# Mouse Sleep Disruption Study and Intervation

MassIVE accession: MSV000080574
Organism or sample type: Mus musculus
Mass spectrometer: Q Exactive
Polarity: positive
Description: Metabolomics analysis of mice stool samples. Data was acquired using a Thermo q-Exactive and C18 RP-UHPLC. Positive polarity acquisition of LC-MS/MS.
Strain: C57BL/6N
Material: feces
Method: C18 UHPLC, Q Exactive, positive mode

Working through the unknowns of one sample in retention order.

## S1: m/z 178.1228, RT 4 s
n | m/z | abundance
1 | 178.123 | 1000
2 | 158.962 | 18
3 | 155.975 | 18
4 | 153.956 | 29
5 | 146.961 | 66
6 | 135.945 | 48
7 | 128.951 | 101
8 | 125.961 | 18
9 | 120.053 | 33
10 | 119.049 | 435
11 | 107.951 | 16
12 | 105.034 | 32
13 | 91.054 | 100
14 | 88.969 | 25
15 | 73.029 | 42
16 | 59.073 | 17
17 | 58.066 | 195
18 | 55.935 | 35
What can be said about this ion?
Likely trimethyl(phenacyl)azanium, C[N+](C)(C)CC(=O)c1ccccc1 (C11H16NO, [M]+).
Fragment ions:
  58.066 = C3H8N+ dimethyliminium
  91.054 = C7H7+ (C4H9NO lost)
  105.034 = C7H5O+ benzoyl
  119.049 = C8H7O+ (piece *CC(=O)c1ccccc1)
  178.123 = C11H16NO+ (precursor)
Structure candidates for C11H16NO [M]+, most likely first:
  trimethyl(phenacyl)azanium, C[N+](C)(C)CC(=O)c1ccccc1: 76%
  other: 24%

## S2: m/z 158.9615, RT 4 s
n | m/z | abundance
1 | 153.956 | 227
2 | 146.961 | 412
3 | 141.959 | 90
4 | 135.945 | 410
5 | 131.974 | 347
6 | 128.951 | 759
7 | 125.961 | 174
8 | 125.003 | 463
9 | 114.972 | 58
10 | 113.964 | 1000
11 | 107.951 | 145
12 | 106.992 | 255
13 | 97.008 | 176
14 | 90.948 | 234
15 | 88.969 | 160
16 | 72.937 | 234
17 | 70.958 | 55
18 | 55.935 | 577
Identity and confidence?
Likely inorganic or metal-containing ion.

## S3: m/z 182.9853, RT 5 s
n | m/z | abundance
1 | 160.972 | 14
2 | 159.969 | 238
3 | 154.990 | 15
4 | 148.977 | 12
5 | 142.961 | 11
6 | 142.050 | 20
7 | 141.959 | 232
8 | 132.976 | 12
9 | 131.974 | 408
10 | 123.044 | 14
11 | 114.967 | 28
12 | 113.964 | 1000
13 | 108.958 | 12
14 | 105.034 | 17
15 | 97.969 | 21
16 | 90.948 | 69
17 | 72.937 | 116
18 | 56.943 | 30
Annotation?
Likely inorganic or metal-containing ion.

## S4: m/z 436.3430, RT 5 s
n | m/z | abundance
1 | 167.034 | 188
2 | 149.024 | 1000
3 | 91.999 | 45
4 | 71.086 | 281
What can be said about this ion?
C26H46NO4+; most likely C26H42O4 as [M+NH4]+. No structure assigned.
Fragment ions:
  71.086 = C5H11+
  149.024 = C8H5O3+
  167.034 = C8H7O4+
Structure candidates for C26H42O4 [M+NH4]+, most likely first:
  Dinonyl phthalate, CCCCCCCCCOC(=O)c1ccccc1C(=O)OCCCCCCCCC: 11%
  Octyl decyl phthalate, CCCCCCCCCCOC(=O)c1ccccc1C(=O)OCCCCCCCC: 5%
  1-O-heptyl 2-O-undecyl benzene-1,2-dicarboxylate, CCCCCCCCCCCOC(=O)c1ccccc1C(=O)OCCCCCCC: 4%
  bis(2-ethylheptyl) benzene-1,2-dicarboxylate, CCCCCC(CC)COC(=O)c1ccccc1C(=O)OCC(CC)CCCCC: 3%
  other: 77%

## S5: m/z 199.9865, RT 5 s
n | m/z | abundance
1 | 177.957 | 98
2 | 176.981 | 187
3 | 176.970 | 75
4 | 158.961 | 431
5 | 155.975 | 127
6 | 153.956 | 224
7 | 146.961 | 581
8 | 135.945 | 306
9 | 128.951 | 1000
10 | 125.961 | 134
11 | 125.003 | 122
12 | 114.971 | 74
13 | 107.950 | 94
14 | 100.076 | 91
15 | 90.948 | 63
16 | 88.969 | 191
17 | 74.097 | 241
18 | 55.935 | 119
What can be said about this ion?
Likely inorganic or metal-containing ion.

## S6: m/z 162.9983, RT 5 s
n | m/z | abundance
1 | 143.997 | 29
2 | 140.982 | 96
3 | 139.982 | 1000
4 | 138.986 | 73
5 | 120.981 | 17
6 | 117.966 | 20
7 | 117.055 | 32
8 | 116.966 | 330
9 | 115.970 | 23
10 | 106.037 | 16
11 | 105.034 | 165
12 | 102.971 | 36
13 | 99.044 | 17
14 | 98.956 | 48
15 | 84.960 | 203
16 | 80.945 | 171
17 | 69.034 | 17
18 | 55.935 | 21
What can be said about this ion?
Likely inorganic or metal-containing ion.

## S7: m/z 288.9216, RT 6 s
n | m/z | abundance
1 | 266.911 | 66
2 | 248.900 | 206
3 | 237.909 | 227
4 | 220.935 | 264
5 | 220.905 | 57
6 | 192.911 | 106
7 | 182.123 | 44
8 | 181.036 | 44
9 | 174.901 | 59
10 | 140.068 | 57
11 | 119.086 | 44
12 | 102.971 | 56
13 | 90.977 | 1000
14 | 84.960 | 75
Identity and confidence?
Likely inorganic or metal-containing ion.

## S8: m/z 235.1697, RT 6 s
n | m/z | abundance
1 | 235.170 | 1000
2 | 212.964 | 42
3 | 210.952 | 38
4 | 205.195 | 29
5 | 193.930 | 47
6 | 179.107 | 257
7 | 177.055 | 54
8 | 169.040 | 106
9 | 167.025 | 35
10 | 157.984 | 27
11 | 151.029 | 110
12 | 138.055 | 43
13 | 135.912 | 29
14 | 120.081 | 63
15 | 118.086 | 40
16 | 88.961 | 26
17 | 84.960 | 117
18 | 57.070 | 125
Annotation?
Losses from the precursor: C4H8 to 179.107. Fragments with one fitting formula: 57.070 C4H9+. No formula scored well. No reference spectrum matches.

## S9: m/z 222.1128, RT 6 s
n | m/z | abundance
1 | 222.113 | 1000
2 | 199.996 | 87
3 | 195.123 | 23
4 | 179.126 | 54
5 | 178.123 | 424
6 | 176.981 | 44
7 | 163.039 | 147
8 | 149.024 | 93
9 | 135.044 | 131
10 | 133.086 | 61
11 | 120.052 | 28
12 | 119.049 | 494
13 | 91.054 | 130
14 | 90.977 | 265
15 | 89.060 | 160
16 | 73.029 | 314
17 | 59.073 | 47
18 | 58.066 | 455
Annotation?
Ion formula probably C12H16NO3+.
Fragment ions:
  58.066 = C3H8N+ (C9H8O3 lost)
  73.029 = C3H5O2+ (C9H11NO lost)
  91.054 = C7H7+ (C5H9NO3 lost)
  119.049 = C8H7O+ (C4H9NO2 lost)
  135.044 = C8H7O2+ (C4H9NO lost)
  149.024 = C8H5O3+ (C4H11N lost)
  163.039 = C9H7O3+ (C3H9N lost)
  178.123 = C11H16NO+ (CO2 lost)
  222.113 = C12H16NO3+ (precursor)

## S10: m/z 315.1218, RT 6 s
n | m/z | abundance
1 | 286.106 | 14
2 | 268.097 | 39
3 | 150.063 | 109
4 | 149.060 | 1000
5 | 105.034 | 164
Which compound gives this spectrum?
Likely Diethylene glycol dibenzoate, O=C(OCCOCCOC(=O)c1ccccc1)c1ccccc1 (C18H18O5, [M+H]+).
Fragment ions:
  105.034 = C7H5O+ benzoyl
  149.060 = C9H9O2+ (piece *CCOC(=O)c1ccccc1)
Structure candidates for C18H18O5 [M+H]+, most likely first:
  Diethylene glycol dibenzoate, O=C(OCCOCCOC(=O)c1ccccc1)c1ccccc1: 84%
  other: 16%

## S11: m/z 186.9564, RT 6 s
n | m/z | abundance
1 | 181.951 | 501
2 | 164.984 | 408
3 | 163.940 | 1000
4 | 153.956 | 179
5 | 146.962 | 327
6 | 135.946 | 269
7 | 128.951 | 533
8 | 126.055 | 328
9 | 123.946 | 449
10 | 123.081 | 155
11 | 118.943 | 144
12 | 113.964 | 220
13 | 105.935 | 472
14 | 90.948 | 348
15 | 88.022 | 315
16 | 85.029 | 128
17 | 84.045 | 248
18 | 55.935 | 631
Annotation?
Likely inorganic or metal-containing ion.

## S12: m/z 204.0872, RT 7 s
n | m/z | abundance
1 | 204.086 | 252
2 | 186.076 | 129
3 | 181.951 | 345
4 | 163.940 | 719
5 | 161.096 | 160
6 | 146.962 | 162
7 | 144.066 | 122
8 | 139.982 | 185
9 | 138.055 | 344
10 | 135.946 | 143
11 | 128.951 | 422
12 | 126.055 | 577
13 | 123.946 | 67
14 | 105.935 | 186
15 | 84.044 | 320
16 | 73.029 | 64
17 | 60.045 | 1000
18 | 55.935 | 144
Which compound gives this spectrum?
[M+H-H2O]+ of C8H15NO6; a weak lead is N-acetylglucosamine, CC(=O)NC1C(O)OC(CO)C(O)C1O or something close to it.
Fragment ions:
  60.045 = C2H6NO+ (C6H8O4 lost)
  73.029 = C3H5O2+ (C5H9NO3 lost)
  84.044 = C4H6NO+ (C4H8O4 lost)
  126.055 = C6H8NO2+ (C2H6O3 lost)
  138.055 = C7H8NO2+ (CH6O3 lost)
  144.066 = C6H10NO3+ (C2H4O2 lost)
  186.076 = C8H12NO4+ (H2O lost)
  204.086 = C8H14NO5+ (precursor)
Structure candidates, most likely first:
  N-acetylglucosamine, CC(=O)NC1C(O)OC(CO)C(O)C1O as [M+H-H2O]+: 20%
  N-Acetyl-glucopyranosylamine, CC(=O)NC1OC(CO)C(O)C(O)C1O as [M+H-H2O]+: 8%
  CC1=NC2C(O1)OC(CO)C(O)C2O as [M+H]+: 6%
  N-Acetyl-D-Mannosamine, CC(=O)NC(C=O)C(O)C(O)C(O)CO as [M+H-H2O]+: 4%
  other: 62%

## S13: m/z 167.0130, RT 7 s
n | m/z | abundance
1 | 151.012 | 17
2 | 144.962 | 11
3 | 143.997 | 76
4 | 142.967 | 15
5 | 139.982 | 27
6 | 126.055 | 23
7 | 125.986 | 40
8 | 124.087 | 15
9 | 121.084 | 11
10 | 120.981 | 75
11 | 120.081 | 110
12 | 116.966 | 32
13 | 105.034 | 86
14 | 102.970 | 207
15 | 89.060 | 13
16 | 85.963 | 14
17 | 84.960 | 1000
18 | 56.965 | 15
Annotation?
Likely inorganic or metal-containing ion.

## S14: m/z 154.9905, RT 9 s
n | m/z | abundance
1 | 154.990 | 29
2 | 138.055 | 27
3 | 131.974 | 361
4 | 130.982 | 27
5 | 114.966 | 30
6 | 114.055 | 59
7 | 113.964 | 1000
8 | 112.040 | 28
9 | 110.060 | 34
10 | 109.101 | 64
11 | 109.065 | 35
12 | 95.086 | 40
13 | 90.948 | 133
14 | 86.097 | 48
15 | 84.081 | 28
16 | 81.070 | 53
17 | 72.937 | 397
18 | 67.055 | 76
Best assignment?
Likely inorganic or metal-containing ion.

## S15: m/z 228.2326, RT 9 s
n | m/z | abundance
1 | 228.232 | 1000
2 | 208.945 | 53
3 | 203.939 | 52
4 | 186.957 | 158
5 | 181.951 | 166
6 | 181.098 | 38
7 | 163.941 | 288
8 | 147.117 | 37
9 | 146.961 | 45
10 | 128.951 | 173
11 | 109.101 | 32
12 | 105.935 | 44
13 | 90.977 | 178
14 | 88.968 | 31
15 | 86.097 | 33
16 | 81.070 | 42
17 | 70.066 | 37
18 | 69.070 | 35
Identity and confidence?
Likely inorganic or metal-containing ion.

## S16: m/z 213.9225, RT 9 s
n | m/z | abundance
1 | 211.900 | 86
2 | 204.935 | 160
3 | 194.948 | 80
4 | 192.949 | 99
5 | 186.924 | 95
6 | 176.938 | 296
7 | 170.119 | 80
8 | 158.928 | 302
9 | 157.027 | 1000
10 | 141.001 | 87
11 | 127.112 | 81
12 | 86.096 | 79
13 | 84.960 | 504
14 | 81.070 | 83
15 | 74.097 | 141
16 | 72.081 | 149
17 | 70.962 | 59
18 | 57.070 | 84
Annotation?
Likely inorganic or metal-containing ion.

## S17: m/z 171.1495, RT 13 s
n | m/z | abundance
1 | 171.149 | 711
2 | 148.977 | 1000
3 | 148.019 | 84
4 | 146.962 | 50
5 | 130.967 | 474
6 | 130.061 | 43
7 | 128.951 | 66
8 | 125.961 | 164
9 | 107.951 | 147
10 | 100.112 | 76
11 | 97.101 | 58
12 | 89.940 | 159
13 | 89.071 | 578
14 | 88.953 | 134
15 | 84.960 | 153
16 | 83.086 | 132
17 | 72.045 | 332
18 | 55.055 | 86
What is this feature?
Ion formula probably C9H19N2O+. Much of the strong signal is not assigned to this ion.

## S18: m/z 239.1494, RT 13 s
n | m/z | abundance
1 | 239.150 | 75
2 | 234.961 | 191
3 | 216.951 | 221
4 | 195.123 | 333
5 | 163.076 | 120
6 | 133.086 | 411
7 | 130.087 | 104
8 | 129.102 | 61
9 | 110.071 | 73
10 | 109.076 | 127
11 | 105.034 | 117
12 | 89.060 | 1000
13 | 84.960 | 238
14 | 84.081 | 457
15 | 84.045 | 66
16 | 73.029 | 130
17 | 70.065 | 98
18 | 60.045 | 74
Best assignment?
Fragments with one fitting formula: 109.076 C6H9N2+, 89.060 C4H9O2+, 84.081 C5H10N+, 84.045 C4H6NO+, 70.065 C4H8N+, 60.045 C2H6NO+. Possible markers: 89.060 (polyethylene glycol unit), 84.081 (lysine or pipecolate immonium). No formula scored well. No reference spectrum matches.

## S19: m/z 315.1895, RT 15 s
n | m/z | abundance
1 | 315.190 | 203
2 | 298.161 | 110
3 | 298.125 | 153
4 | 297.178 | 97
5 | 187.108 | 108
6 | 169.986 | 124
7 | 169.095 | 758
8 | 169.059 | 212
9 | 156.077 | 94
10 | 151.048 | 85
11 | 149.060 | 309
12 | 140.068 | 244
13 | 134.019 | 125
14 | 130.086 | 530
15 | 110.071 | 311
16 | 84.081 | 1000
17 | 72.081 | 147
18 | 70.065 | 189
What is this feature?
Fragments with one fitting formula: 84.081 C5H10N+, 72.081 C4H10N+, 70.065 C4H8N+. Possible markers: 84.081 (lysine or pipecolate immonium), 70.065 (proline immonium). No formula scored well. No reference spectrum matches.

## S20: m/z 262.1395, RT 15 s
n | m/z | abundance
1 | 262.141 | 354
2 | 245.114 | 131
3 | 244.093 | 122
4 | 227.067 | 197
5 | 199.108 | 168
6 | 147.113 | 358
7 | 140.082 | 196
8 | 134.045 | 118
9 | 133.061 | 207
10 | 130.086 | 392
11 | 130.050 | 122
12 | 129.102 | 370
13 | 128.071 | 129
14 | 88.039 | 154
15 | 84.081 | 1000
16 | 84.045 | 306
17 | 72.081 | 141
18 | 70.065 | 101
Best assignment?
[M+H]+ of C10H19N3O5; a weak lead is Alpha-Aspartyl-lysine, NCCCCC(NC(=O)C(N)CC(=O)O)C(=O)O or something close to it.
Fragment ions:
  70.065 = C4H8N+ (C6H12N2O5 lost)
  72.081 = C4H10N+ (C6H10N2O5 lost)
  84.045 = C4H6NO+ (C6H14N2O4 lost)
  84.081 = C5H10N+ (C5H10N2O5 lost)
  88.039 = C3H6NO2+ (C7H14N2O3 lost)
  128.071 = C6H10NO2+ (C4H10N2O3 lost)
  129.102 = C6H13N2O+ (C4H7NO4 lost)
  130.050 = C5H8NO3+ (C5H12N2O2 lost)
  130.086 = C6H12NO2+ (C4H8N2O3 lost)
  133.061 = C4H9N2O3+ (C6H11NO2 lost)
  134.045 = C4H8NO4+ (C6H12N2O lost)
  140.082 = C6H10N3O+ (C4H10O4 lost)
  147.113 = C6H15N2O2+ (C4H5NO3 lost)
  199.108 = C9H15N2O3+ (CH5NO2 lost)
  245.114 = C10H17N2O5+ (NH3 lost)
  262.141 = C10H20N3O5+ (precursor)
Structure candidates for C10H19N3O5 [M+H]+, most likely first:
  Alpha-Aspartyl-lysine, NCCCCC(NC(=O)C(N)CC(=O)O)C(=O)O: 54%
  other: 46%

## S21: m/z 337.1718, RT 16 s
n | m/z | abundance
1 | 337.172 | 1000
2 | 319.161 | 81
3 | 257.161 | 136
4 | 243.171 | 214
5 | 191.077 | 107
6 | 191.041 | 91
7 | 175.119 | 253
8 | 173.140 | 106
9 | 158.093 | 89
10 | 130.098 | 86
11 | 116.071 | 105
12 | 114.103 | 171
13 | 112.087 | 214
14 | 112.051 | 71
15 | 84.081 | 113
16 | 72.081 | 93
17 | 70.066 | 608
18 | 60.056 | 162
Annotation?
C12H25N4O7+; most likely C12H24N4O7 as [M+H]+. No structure assigned.
Fragment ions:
  70.066 = C4H8N+
  72.081 = C4H10N+
  84.081 = C5H10N+
  112.051 = C4H6N3O+
  112.087 = C5H10N3+
  114.103 = C5H12N3+
  116.071 = C5H10NO2+
  130.098 = C5H12N3O+
  158.093 = C6H12N3O2+ (C6H13NO5 lost)
  173.140 = C7H17N4O+ (C5H8O6 lost)
  175.119 = C6H15N4O2+ (C6H10O5 lost)
  191.041 = C4H7N4O5+ (C8H18O2 lost)
  191.077 = C5H11N4O4+ (C7H14O3 lost)
  257.161 = C11H21N4O3+ (CH4O4 lost)
  319.161 = C12H23N4O6+ (H2O lost)
  337.172 = C12H25N4O7+ (precursor)

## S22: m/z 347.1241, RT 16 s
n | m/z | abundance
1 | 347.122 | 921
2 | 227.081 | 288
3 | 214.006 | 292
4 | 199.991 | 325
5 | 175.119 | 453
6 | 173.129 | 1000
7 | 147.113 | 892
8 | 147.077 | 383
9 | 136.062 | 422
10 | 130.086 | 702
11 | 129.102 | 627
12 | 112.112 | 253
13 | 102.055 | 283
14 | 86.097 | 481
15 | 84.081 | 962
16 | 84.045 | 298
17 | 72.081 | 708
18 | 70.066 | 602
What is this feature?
Ion formula probably C17H19N2O6+. This spectrum alone may not be enough to confirm it.
Fragment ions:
  70.066 = C4H8N+
  72.081 = C4H10N+
  84.045 = C4H6NO+
  84.081 = C5H10N+
  86.097 = C5H12N+
  102.055 = C4H8NO2+
  112.112 = C7H14N+
  129.102 = C6H13N2O+
  130.086 = C6H12NO2+
  147.077 = C5H11N2O3+
  227.081 = C13H11N2O2+ (C4H8O4 lost)
  347.122 = C17H19N2O6+ (precursor)
Structure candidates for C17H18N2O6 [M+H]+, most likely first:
  O=C(O)c1cc2c([nH]c3ccccc32)c(C(O)CC(O)C(O)CO)n1 (in silico): 10%
  other: 90%

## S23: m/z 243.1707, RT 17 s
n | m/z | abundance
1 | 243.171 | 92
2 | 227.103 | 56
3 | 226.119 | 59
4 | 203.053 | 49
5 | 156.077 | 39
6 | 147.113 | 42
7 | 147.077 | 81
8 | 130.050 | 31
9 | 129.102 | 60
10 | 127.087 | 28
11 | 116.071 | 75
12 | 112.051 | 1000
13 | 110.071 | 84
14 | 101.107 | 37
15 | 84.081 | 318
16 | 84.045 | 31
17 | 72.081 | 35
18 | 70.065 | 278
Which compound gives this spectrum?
Ion formula probably C12H23N2O3+. Another ion of the same compound would help confirm this.

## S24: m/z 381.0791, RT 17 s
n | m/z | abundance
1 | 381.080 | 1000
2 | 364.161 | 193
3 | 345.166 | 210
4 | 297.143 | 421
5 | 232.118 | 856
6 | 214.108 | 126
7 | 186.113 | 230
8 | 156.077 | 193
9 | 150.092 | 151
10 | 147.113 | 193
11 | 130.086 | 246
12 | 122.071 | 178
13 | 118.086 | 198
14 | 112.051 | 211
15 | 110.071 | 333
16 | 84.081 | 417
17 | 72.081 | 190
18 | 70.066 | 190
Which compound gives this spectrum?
Fragments with one fitting formula: 118.086 C5H12NO2+, 84.081 C5H10N+, 72.081 C4H10N+, 70.066 C4H8N+. Possible markers: 84.081 (lysine or pipecolate immonium), 70.066 (proline immonium). No formula scored well. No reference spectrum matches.

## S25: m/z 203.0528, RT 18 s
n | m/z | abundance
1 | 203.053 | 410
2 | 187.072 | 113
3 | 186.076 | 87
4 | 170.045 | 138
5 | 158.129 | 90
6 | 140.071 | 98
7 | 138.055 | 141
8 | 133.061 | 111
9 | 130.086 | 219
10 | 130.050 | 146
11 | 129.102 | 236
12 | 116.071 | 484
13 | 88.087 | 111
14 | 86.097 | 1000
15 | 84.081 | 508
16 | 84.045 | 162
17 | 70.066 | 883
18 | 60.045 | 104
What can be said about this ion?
Fragments with one fitting formula: 130.050 C5H8NO3+, 84.045 C4H6NO+, 60.045 C2H6NO+. Possible markers: 84.045 (glutamate or glutamine fragment). No formula scored well. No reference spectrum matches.
